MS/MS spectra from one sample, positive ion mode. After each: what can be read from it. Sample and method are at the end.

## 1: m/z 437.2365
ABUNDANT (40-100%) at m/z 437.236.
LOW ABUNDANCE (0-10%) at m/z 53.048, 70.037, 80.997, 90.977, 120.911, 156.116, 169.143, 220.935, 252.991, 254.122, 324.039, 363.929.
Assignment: Best ion formula, uncertain: C18H38NaO10+. Another ion of the same compound would help confirm this. CE 25.

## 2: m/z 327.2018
ABUNDANT (40-100%) at m/z 89.060 [C4H9O2+ from *CCOCCO].
LESS ABUNDANT (10-40%) at m/z 87.044 [C4H7O2+].
LOW ABUNDANCE (0-10%) at m/z 50.957, 68.957, 87.988, 90.977, 98.984, 118.834, 130.086, 133.086 [C6H13O3+ from *CCOCCOCCO], 136.946, 152.062, 184.889, 203.097, 247.175, 258.882, 300.250, 309.803.
Assignment: [M+H]+ of C14H30O8, probably heptaethylene glycol, OCCOCCOCCOCCOCCOCCOCCO. Class: Organooxygen compounds. This scan alone may not settle the call. Estimated probability 0.87. CE 50.
Chance of each structure for C14H30O8 [M+H]+: heptaethylene glycol, OCCOCCOCCOCCOCCOCCOCCO: 87%; none of these: 13%

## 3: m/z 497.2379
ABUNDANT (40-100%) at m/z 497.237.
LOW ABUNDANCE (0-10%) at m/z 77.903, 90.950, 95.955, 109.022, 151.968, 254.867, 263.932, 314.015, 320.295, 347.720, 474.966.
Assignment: Best ion formula, uncertain: C20H42KO11+. Another ion of the same compound would help confirm this. CE 20.

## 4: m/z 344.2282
ABUNDANT (40-100%) at m/z 89.060 [C4H9O2+ from *CCOCCO].
LOW ABUNDANCE (0-10%) at m/z 71.049 [C4H7O+], 80.948, 100.076, 115.056, 125.869, 173.013, 175.003, 197.912, 199.910, 207.907, 228.218, 319.039, 338.129.
Assignment: [M+NH4]+ of C14H30O8, probably heptaethylene glycol, OCCOCCOCCOCCOCCOCCOCCO. This scan alone may not settle the call. Estimated probability 0.81. CE 60.
Chance of each structure for C14H30O8 [M+NH4]+: heptaethylene glycol, OCCOCCOCCOCCOCCOCCOCCO: 81%; none of these: 19%

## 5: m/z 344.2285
ABUNDANT (40-100%) at m/z 89.060 [C4H9O2+ from *CCOCCO].
LOW ABUNDANCE (0-10%) at m/z 77.880, 101.888, 130.086, 155.807, 173.013, 173.113, 175.004, 197.912, 207.908, 208.906, 229.198, 230.924, 293.011, 309.851.
Assignment: [M+NH4]+ of C14H30O8, probably heptaethylene glycol, OCCOCCOCCOCCOCCOCCOCCO. This scan alone may not settle the call. Estimated probability 0.81. CE 60.
Chance of each structure for C14H30O8 [M+NH4]+: heptaethylene glycol, OCCOCCOCCOCCOCCOCCOCCO: 81%; none of these: 19%

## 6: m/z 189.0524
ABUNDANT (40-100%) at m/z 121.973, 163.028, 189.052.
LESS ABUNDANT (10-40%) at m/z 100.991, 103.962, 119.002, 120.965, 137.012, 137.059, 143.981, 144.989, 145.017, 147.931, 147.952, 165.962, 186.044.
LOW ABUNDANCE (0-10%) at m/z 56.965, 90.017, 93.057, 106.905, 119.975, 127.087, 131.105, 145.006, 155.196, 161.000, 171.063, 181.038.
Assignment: Reads as inorganic or metal-containing ion. This scan alone may not settle the call. Estimated probability 0.78. CE 20.

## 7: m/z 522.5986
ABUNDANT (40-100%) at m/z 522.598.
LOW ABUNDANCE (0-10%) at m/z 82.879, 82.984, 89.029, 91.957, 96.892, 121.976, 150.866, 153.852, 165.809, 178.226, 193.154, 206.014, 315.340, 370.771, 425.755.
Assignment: Reads as inorganic or metal-containing ion. Estimated probability 0.65. CE 20.

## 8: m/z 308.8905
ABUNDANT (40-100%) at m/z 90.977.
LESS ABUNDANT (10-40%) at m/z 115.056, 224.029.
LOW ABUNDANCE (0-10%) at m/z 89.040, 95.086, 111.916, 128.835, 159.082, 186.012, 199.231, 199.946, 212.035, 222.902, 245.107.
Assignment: Reads as inorganic or metal-containing ion. This scan alone may not settle the call. Estimated probability 0.78. CE 30.

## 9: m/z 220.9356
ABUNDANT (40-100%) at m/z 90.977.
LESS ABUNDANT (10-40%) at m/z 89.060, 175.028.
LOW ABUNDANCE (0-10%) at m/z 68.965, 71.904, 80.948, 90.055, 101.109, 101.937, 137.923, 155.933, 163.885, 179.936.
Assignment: Reads as inorganic or metal-containing ion. This scan alone may not settle the call. Estimated probability 0.78. CE 25.

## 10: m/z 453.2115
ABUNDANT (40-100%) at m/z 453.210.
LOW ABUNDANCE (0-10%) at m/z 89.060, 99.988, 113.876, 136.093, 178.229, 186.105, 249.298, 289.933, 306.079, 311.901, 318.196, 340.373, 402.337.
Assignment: Best ion formula, uncertain: C18H38KO10+. Another ion of the same compound would help confirm this. CE 20.

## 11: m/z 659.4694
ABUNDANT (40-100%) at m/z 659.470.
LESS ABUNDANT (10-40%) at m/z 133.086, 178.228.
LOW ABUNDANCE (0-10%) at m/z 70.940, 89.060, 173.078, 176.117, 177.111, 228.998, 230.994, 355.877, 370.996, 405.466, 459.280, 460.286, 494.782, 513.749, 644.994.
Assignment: Low-mass fragments fit 133.086 C6H13O3+, 89.060 C4H9O2+. CE 20.

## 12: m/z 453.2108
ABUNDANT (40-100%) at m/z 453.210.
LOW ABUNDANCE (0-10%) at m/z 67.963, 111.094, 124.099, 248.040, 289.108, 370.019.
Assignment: Composition C18H38KO10+; not identified further. Another ion of the same compound would help confirm this. CE 20.

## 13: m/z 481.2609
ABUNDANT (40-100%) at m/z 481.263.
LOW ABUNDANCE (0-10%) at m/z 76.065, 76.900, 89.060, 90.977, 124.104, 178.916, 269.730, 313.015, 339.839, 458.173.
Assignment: Composition C20H42NaO11+; not identified further. Another ion of the same compound would help confirm this. CE 20.

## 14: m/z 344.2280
ABUNDANT (40-100%) at m/z 89.060 [C4H9O2+ from *CCOCCO].
LOW ABUNDANCE (0-10%) at m/z 82.945, 98.060, 99.881, 119.942, 130.086, 132.086, 173.013, 196.030, 197.912, 207.908, 220.929, 230.924, 298.205.
Assignment: [M+NH4]+ of C14H30O8, probably heptaethylene glycol, OCCOCCOCCOCCOCCOCCOCCO. This scan alone may not settle the call. Estimated probability 0.81. CE 60.
Chance of each structure for C14H30O8 [M+NH4]+: heptaethylene glycol, OCCOCCOCCOCCOCCOCCOCCO: 81%; none of these: 19%

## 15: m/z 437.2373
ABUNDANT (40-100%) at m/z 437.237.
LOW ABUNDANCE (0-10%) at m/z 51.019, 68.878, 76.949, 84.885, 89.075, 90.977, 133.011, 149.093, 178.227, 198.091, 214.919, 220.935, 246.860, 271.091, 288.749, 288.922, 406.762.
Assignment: Composition C18H38NaO10+; not identified further. Another ion of the same compound would help confirm this. CE 25.

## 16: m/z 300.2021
ABUNDANT (40-100%) at m/z 89.060 [C4H9O2+].
LOW ABUNDANCE (0-10%) at m/z 50.007, 64.887, 75.923, 80.948, 82.945, 87.044, 125.903, 130.086, 133.086, 159.125, 160.111, 190.016, 193.776, 244.098, 250.955.
Assignment: Likely Hexaethylene glycol, OCCOCCOCCOCCOCCOCCO or a close isomer (C12H26O7, [M+NH4]+). Class: Organooxygen compounds. This scan alone may not settle the call. Estimated probability 0.89. CE 50.
Chance of each structure for C12H26O7 [M+NH4]+: Hexaethylene glycol, OCCOCCOCCOCCOCCOCCO: 36%; none of these: 64%

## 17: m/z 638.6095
ABUNDANT (40-100%) at m/z 283.263 [C18H35O2+], 311.294 [C20H39O2+], 638.609 [C40H80NO4+ precursor].
LOW ABUNDANCE (0-10%) at m/z 72.912, 79.869, 96.962, 125.015, 176.923, 176.941, 187.833, 215.041, 475.030, 582.046.
Assignment: Best ion formula, uncertain: C40H80NO4+. This scan alone may not settle the call. Estimated probability 0.84. CE 20.

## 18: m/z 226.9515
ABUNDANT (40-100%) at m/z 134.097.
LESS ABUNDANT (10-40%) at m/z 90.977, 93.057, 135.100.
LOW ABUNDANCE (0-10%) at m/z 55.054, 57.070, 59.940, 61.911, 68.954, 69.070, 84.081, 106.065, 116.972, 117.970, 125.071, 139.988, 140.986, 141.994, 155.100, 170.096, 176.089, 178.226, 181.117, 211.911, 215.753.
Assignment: Probably not a sample metabolite as such: salt cluster ion, C3H3O6Na4+. This scan alone may not settle the call. Estimated probability 0.95. CE 50.

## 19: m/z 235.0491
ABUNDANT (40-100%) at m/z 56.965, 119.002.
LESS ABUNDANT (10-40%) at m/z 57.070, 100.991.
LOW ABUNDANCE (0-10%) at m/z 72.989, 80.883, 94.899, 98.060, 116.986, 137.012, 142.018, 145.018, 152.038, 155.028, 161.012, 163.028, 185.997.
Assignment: Probably not a sample metabolite as such: calcium adduct ion, CaC7H15O6+. Estimated probability 0.62. CE 50.

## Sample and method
Species named by the depositors: Homo sapiens
Dataset: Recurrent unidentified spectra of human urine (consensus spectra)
